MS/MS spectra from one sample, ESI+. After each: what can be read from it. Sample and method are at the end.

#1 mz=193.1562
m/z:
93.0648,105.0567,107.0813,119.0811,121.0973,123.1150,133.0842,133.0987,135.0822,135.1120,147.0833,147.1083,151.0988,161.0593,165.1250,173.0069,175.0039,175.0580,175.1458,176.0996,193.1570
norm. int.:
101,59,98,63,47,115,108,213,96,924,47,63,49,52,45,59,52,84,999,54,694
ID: The ion is C13H21O+. RT = 3.3 min

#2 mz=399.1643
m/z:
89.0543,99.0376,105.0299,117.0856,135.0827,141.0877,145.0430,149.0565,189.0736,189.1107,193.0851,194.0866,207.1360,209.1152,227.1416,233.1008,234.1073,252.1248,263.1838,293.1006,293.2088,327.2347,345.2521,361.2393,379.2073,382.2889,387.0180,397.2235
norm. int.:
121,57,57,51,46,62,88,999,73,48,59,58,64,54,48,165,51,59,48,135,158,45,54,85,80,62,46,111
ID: The ion is C19H27O9+. A better scan would help confirm this. Much of the strong signal is not assigned to this ion. RT = 3.3 min

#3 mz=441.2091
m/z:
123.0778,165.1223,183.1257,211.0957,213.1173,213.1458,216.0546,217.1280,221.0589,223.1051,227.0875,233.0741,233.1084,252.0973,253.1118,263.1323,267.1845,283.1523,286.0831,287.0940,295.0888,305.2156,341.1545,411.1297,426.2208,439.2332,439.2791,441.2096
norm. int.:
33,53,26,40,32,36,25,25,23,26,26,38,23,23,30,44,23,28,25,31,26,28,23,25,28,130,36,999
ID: The ion is C20H34NaO9+. A better scan would help confirm this. RT = 3.3 min

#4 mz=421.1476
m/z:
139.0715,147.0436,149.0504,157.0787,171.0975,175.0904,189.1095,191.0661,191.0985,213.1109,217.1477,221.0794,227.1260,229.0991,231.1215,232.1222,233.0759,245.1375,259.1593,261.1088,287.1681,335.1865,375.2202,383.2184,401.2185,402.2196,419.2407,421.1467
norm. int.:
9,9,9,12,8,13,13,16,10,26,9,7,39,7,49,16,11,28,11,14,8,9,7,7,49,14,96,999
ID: Tentative composition C19H26NaO9+. Another ion of the same compound would help confirm this. RT = 3.3 min

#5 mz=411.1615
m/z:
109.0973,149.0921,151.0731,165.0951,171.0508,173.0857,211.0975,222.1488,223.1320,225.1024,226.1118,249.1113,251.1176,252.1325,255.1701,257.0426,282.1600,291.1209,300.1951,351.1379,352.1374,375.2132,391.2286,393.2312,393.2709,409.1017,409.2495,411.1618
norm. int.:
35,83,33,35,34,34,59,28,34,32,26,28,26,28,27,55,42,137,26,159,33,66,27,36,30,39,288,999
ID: Tentative composition C18H28NaO9+. A better scan would help confirm this. RT = 3.3 min

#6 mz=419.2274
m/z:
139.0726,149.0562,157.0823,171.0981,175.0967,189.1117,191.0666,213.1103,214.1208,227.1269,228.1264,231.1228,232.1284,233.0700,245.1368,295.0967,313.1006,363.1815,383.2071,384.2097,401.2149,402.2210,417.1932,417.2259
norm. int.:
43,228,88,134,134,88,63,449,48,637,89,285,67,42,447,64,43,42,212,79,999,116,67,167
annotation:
-,-,-,-,C8H15O4+,C9H17O4+,-,C11H17O4+,-,C12H19O4+,-,C11H19O5+,-,-,C12H21O5+,-,-,-,C20H31O7+,-,C20H33O8+,-,-,-
ID: Tentative composition C20H35O9+. RT = 3.4 min

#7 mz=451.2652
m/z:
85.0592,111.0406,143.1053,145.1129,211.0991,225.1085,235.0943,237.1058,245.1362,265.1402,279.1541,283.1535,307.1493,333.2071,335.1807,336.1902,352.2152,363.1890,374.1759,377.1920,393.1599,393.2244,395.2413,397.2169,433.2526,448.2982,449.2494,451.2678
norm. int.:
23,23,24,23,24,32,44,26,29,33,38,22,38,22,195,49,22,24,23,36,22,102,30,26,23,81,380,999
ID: Tentative composition C23H40NaO7+. This spectrum alone may not be enough to confirm it. RT = 3.4 min

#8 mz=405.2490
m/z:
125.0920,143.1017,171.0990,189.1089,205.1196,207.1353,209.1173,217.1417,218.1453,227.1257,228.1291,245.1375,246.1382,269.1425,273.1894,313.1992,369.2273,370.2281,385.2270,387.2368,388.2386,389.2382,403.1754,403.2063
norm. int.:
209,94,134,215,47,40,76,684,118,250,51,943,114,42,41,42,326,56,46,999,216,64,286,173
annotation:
-,-,C9H15O3+,-,C13H17O2+,C13H19O2+,C12H17O3+,C11H21O4+,-,C12H19O4+,-,C12H21O5+,-,-,-,C17H29O5+,C20H33O6+,-,-,C20H35O7+,-,-,-,-
ID: Tentative composition C20H37O8+. RT = 3.4 min

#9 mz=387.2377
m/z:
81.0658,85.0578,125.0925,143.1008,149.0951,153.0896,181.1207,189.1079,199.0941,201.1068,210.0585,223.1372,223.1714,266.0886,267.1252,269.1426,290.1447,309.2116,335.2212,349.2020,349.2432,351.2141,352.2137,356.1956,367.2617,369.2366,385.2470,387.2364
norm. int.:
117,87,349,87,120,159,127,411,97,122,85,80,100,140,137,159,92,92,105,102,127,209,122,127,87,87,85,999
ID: The ion is C20H35O7+. Another ion of the same compound would help confirm this. RT = 3.4 min

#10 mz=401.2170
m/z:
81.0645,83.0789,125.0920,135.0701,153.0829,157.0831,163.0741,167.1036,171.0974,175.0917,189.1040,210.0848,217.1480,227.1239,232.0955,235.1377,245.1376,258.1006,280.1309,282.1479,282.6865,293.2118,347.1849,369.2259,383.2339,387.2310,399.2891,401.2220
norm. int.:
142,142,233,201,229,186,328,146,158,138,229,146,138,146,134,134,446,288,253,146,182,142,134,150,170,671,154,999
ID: Mass differences fit 3 H2O to 347.1849. No confident formula. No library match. RT = 3.4 min

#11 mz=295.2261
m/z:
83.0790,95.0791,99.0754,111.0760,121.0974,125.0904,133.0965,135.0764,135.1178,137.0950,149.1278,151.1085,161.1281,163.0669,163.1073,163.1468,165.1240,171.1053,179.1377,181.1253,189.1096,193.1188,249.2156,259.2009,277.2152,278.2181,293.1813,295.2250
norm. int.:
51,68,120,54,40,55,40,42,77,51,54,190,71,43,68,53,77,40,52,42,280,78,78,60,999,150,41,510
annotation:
-,-,-,-,-,-,-,-,C10H15+,C9H13O+,-,-,-,-,-,C12H19+,-,-,-,-,-,-,-,-,C18H29O2+,-,-,C18H31O3+ precursor
ID: C18H31O3+; most likely C18H30O3 as [M+H]+. No structure assigned. Estimated probability 0.87. RT = 3.4 min

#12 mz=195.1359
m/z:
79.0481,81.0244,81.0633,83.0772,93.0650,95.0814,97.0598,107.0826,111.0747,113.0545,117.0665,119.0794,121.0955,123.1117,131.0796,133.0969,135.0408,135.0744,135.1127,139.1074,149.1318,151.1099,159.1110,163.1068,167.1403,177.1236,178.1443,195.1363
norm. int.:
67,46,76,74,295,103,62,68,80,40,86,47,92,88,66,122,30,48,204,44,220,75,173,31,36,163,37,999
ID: The ion is C12H19O2+. A better scan would help confirm this. RT = 3.4 min

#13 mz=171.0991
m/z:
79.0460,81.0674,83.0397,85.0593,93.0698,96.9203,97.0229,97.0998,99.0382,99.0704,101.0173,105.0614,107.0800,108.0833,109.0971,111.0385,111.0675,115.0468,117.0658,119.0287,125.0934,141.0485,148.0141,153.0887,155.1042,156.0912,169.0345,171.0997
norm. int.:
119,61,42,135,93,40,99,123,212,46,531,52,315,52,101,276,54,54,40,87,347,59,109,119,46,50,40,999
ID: Mass differences fit H2O to 153.0887, CH2O2 to 125.0934. Fragments with one fitting formula: 97.0998 C7H13+. No confident formula. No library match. RT = 3.4 min

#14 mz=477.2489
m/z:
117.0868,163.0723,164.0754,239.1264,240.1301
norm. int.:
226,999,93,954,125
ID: Tentative composition C26H37O8+. A better scan would help confirm this. Much of the strong signal is not assigned to this ion. RT = 3.4 min

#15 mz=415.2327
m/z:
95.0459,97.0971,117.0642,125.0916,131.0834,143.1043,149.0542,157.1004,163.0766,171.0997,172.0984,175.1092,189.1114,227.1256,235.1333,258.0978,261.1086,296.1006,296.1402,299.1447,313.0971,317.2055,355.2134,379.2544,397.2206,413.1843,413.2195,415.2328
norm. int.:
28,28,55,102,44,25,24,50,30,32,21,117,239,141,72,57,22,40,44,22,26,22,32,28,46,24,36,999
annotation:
-,-,-,-,C10H11+,C8H15O2+,-,C12H13+,-,C9H15O3+,-,C12H15O+,C9H17O4+,C12H19O4+,C14H19O3+,-,-,-,-,C15H23O6+,-,-,C19H31O6+,-,C21H33O7+,-,-,C21H35O8+ precursor
ID: Tentative composition C21H35O8+. RT = 3.4 min

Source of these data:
Organism or sample type: Homo sapiens
Mass spectrometer: maXis
Clinical group: healthy
Material: skin
Title: DrugMetabolism
